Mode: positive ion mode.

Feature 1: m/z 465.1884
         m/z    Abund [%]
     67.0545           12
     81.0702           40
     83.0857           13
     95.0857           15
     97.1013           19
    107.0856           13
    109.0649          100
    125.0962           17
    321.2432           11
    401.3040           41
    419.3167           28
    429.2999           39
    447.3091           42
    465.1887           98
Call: By mass alone: 109.0649 C7H9O+, 97.1013 C7H13+, 81.0702 C6H9+. No confident formula. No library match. Eluted at 6.2 min.

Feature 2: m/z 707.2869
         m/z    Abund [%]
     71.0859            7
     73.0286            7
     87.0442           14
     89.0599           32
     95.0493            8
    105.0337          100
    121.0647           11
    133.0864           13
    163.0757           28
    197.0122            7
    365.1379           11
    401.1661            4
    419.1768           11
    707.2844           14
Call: By mass alone: 133.0864 C6H13O3+, 89.0599 C4H9O2+, 87.0442 C4H7O2+. Often a marker: 89.0599 (polyethylene glycol unit); isomers are possible. No confident formula. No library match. Eluted at 6.4 min.

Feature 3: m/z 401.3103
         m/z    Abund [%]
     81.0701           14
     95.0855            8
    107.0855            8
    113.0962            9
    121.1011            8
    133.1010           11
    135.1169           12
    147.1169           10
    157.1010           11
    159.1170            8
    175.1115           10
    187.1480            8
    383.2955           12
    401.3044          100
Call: By mass alone: 157.1010 C12H13+, 135.1169 C10H15+, 81.0701 C6H9+. No confident formula. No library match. Eluted at 6.3 min.

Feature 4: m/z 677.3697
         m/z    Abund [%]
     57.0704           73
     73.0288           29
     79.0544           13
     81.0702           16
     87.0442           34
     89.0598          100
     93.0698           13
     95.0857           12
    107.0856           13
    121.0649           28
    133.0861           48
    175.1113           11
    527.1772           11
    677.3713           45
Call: Peaks explained: 87.0442 C4H7O2+, 73.0288 C3H5O2+, 57.0704 C4H9+. Tentative composition C41H49N4O5+. Estimated probability 0.58. Eluted at 6.2 min.

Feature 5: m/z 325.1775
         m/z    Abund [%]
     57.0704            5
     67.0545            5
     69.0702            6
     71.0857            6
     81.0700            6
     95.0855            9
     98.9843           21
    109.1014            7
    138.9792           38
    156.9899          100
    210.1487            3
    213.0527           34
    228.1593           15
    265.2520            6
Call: Assigned ions: 213.0527 C6H14O6P+, 156.9899 C2H6O6P+, 138.9792 C2H4O5P+, 109.1014 C8H13+, 98.9843 H4O4P+, 95.0855 C7H11+. Ion C14H30O6P+, likely [M+H]+ of C14H29O6P; structure open. Estimated probability 0.86. Eluted at 6.3 min.

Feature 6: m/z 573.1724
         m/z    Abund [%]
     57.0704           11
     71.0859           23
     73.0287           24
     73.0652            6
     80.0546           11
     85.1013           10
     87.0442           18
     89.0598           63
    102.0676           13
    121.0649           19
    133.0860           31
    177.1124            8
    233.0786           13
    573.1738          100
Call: Ion C30H30NaO10+, likely [M+Na]+ of C30H30O10; structure open. This ion alone may not settle the call. Estimated probability 0.86. Eluted at 6.5 min.

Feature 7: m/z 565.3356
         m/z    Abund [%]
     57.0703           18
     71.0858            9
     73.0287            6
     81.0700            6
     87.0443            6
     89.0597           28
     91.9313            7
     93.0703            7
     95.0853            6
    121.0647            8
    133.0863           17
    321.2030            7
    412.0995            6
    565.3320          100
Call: By mass alone: 133.0863 C6H13O3+, 89.0597 C4H9O2+, 57.0703 C4H9+. Often a marker: 133.0863 (polyethylene glycol unit), 89.0597 (polyethylene glycol unit); isomers are possible. No confident formula. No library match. Eluted at 6.3 min.

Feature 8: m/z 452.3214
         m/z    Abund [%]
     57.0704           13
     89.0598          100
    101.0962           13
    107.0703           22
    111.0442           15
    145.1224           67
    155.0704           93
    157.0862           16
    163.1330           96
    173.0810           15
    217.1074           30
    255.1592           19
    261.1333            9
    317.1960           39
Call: Peaks explained: 163.1330 C8H19O3+, 89.0598 C4H9O2+. Likely Bis[2-(2-butoxyethoxy)ethyl] hexandioate, CCCCOCCOCCOC(=O)CCCCC(=O)OCCOCCOCCCC (C22H42O8, [M+NH4]+). Estimated probability 0.71. Eluted at 6.4 min.
Possible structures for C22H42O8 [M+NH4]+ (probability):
Bis[2-(2-butoxyethoxy)ethyl] hexandioate, CCCCOCCOCCOC(=O)CCCCC(=O)OCCOCCOCCCC (71%)
bis[2-(2-butoxyethoxy)ethyl] 2-propylpropanedioate, CCCCOCCOCCOC(=O)C(CCC)C(=O)OCCOCCOCCCC (3%)
something else (26%)

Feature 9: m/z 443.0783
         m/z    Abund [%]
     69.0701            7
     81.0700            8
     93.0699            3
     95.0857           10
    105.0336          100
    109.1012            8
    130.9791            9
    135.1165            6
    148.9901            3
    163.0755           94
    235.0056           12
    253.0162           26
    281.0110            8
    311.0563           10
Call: By mass alone: 109.1012 C8H13+, 95.0857 C7H11+, 81.0700 C6H9+. No confident formula. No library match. Eluted at 6.4 min.

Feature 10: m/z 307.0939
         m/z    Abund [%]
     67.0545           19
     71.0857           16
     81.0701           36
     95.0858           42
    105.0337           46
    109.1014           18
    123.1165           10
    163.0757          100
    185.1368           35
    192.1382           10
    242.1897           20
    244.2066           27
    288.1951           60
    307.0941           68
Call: Peaks explained: 163.0757 C10H11O2+, 105.0337 C7H5O+, 95.0858 C7H11+, 81.0701 C6H9+, 71.0857 C5H11+, 67.0545 C5H7+. Ion C17H16NaO4+, likely [M+Na]+ of C17H16O4; structure open. Estimated probability 0.86. Eluted at 6.3 min.
Possible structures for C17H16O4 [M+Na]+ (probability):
CC(COC(=O)c1ccccc1)OC(=O)c1ccccc1 (47%)
3-benzoyloxypropyl benzoate, O=C(OCCCOC(=O)c1ccccc1)c1ccccc1 (14%)
something else (39%)

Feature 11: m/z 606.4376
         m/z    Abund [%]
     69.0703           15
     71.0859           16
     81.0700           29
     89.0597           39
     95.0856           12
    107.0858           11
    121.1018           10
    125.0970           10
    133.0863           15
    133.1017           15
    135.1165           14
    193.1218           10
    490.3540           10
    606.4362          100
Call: By mass alone: 89.0597 C4H9O2+, 81.0700 C6H9+, 71.0859 C5H11+. Often a marker: 89.0597 (polyethylene glycol unit); isomers are possible. Tentative formulas, best first: C35H60NO7+, score 0.28. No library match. Eluted at 6.3 min.

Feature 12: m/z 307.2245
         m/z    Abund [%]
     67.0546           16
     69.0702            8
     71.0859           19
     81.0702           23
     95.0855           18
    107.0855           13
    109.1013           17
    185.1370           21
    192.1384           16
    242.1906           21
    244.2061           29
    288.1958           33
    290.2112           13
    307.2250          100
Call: By mass alone: 95.0855 C7H11+, 81.0702 C6H9+, 71.0859 C5H11+. No confident formula. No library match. Eluted at 6.3 min.

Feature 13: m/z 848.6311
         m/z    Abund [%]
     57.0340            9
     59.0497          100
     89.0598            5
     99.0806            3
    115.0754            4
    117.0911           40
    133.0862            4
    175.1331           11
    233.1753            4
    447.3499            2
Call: Assigned ions: 117.0911 C6H13O2+, 59.0497 C3H7O+. Likely CC(O)COC(C)COC(C)COC(C)COC(C)COC(C)COC(C)COC(C)COC(C)COC(C)COC(C)COC(C)COC(C)COC(C)CO (C42H86O15, [M+NH4]+). Likely class: Organooxygen compounds. Estimated probability 0.78. Eluted at 6.4 min.
Possible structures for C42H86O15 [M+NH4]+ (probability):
CC(O)COC(C)COC(C)COC(C)COC(C)COC(C)COC(C)COC(C)COC(C)COC(C)COC(C)COC(C)COC(C)COC(C)CO (78%)
something else (22%)

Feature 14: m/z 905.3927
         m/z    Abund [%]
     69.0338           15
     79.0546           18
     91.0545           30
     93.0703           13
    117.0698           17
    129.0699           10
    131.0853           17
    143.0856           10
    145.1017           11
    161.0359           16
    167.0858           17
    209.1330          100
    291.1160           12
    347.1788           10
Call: By mass alone: 117.0698 C9H9+, 91.0545 C7H7+, 79.0546 C6H7+. Often a marker: 91.0545 (benzyl or tropylium); isomers are possible. No confident formula. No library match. Eluted at 6.2 min.

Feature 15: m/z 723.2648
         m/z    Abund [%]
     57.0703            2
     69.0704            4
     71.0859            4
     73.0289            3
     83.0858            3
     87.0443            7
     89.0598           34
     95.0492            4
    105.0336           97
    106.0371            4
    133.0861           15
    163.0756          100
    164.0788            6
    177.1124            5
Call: By mass alone: 133.0861 C6H13O3+, 89.0598 C4H9O2+, 87.0443 C4H7O2+. Often a marker: 89.0598 (polyethylene glycol unit); isomers are possible. No confident formula. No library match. Eluted at 6.4 min.

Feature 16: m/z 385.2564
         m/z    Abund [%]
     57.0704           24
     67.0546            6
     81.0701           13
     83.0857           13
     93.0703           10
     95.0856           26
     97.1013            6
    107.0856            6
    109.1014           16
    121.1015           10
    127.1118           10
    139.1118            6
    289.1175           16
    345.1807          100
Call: By mass alone: 109.1014 C8H13+, 95.0856 C7H11+, 57.0704 C4H9+. No confident formula. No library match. Eluted at 6.2 min.

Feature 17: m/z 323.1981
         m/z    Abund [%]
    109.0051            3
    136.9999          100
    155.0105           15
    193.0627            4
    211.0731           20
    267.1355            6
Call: Main product ions: 211.0731 C7H16O5P+, 155.0105 C3H8O5P+, 136.9999 C3H6O4P+. Likely butyl 3-dibutoxyphosphorylpropanoate, CCCCOC(=O)CCP(=O)(OCCCC)OCCCC (C15H31O5P, [M+H]+). Likely class: Organic phosphonic acids and derivatives. Estimated probability 0.73. Eluted at 6.2 min.
Possible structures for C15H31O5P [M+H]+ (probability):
butyl 3-dibutoxyphosphorylpropanoate, CCCCOC(=O)CCP(=O)(OCCCC)OCCCC (73%)
something else (27%)

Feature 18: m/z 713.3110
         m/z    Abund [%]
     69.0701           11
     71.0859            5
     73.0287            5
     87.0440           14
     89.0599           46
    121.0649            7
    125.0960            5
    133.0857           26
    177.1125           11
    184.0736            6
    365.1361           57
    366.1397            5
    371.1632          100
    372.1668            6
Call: By mass alone: 89.0599 C4H9O2+, 87.0440 C4H7O2+, 69.0701 C5H9+. Often a marker: 89.0599 (polyethylene glycol unit); isomers are possible. No confident formula. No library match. Eluted at 6.4 min.

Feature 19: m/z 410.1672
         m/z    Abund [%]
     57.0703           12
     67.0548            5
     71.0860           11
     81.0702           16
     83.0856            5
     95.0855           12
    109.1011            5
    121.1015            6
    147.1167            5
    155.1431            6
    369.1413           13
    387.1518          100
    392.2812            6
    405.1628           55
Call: By mass alone: 95.0855 C7H11+, 81.0702 C6H9+, 57.0703 C4H9+. No confident formula. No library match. Eluted at 6.2 min.

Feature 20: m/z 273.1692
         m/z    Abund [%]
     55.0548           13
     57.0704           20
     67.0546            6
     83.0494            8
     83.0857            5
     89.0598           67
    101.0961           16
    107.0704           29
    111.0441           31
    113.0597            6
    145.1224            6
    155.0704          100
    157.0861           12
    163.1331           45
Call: Peaks explained: 155.0704 C8H11O3+, 89.0598 C4H9O2+. Tentative composition C14H25O5+. Estimated probability 0.83. Eluted at 6.4 min.
Possible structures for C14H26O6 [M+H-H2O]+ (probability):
6-[2-(2-butoxyethoxy)ethoxy]-6-oxohexanoic acid, CCCCOCCOCCOC(=O)CCCCC(=O)O (14%)
something else (86%)

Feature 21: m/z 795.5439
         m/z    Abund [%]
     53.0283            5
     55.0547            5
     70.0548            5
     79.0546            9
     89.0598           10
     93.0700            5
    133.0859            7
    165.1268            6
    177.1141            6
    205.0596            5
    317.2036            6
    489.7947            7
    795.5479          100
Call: Likely CC(O)COC(C)COC(C)COC(C)COC(C)COC(C)COC(C)COC(C)COC(C)COC(C)COC(C)COC(C)COC(C)CO (C39H80O14, [M+Na]+). Likely class: Organooxygen compounds. This ion alone may not settle the call. Estimated probability 0.72. Eluted at 6.1 min.

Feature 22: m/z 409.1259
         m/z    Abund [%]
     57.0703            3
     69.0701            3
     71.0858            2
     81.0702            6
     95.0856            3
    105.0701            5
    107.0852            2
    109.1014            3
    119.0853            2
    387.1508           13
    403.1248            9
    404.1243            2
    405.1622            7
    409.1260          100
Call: By mass alone: 105.0701 C8H9+, 95.0856 C7H11+, 81.0702 C6H9+. No confident formula. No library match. Eluted at 6.2 min.

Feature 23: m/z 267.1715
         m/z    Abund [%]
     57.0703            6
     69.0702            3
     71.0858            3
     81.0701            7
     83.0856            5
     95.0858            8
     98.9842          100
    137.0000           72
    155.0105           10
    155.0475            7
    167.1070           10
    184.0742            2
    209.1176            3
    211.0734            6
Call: Peaks explained: 155.0475 C4H12O4P+, 98.9842 H4O4P+, 95.0858 C7H11+, 83.0856 C6H11+, 81.0701 C6H9+, 57.0703 C4H9+. [M+H]+ of C12H27O4P; best candidate, uncertain: Tributyl phosphate, CCCCOP(=O)(OCCCC)OCCCC. Likely class: Organic phosphoric acids and derivatives. Estimated probability 0.54. Eluted at 6.2 min.
Possible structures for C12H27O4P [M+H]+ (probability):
Tributyl phosphate, CCCCOP(=O)(OCCCC)OCCCC (54%)
Triisobutyl phosphate, CC(C)COP(=O)(OCC(C)C)OCC(C)C (5%)
something else (41%)

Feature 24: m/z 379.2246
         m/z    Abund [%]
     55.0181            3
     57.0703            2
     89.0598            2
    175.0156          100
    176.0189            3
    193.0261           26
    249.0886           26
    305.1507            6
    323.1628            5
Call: Tentative formulas, best first: C18H36O6P+, score 0.59. If right, neutral C18H35O6P, [M+H]+. Assuming C18H36O6P+: fragment formulas: 305.1507 C14H26O5P+, 249.0886 C10H18O5P+, 193.0261 C6H10O5P+, 175.0156 C6H8O4P+. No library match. Eluted at 6.1 min.

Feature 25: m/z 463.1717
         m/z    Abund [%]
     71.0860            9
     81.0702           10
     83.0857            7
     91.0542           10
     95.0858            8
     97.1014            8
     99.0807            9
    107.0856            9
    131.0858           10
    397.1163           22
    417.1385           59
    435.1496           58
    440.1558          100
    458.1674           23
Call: By mass alone: 131.0858 C10H11+, 91.0542 C7H7+, 81.0702 C6H9+. No confident formula. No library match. Eluted at 6.3 min.

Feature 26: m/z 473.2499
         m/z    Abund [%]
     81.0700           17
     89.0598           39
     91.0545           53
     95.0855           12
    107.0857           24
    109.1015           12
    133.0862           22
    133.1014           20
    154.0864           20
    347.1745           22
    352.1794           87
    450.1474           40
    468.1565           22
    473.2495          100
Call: Tentatively Bis[2-(2-butoxyethoxy)ethyl] hexandioate, CCCCOCCOCCOC(=O)CCCCC(=O)OCCOCCOCCCC or a related isomer (C22H42O8, [M+K]+). This ion alone may not settle the call. Estimated probability 0.52. Eluted at 6.4 min.

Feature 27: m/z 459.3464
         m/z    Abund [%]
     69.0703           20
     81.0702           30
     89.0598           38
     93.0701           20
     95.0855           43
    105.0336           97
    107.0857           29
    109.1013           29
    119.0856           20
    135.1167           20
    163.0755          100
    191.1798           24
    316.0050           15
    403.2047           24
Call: Assigned ions: 163.0755 C10H11O2+, 105.0336 C7H5O+, 95.0855 C7H11+. Ion C29H47O4+, likely [M+H]+ of C29H46O4; structure open. Estimated probability 0.79. Eluted at 6.4 min.

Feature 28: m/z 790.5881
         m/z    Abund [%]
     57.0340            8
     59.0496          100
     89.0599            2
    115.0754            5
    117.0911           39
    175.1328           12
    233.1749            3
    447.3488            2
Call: Fragments: 175.1328 C9H19O3+, 117.0911 C6H13O2+, 59.0496 C3H7O+. Likely CC(O)COC(C)COC(C)COC(C)COC(C)COC(C)COC(C)COC(C)COC(C)COC(C)COC(C)COC(C)COC(C)CO (C39H80O14, [M+NH4]+). Likely class: Organooxygen compounds. Estimated probability 0.77. Eluted at 6.1 min.
Possible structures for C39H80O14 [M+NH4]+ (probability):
CC(O)COC(C)COC(C)COC(C)COC(C)COC(C)COC(C)COC(C)COC(C)COC(C)COC(C)COC(C)COC(C)CO (77%)
something else (23%)

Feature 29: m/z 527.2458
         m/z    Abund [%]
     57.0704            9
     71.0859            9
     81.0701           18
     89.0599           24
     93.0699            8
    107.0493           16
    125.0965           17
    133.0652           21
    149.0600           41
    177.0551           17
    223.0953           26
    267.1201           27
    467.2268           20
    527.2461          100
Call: Mass differences fit C2H4O2 to 467.2268. By mass alone: 125.0965 C8H13O+, 89.0599 C4H9O2+, 81.0701 C6H9+. Often a marker: 89.0599 (polyethylene glycol unit); isomers are possible. No confident formula. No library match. Eluted at 6.3 min.

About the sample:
Mass spectrometer: Q Exactive
Run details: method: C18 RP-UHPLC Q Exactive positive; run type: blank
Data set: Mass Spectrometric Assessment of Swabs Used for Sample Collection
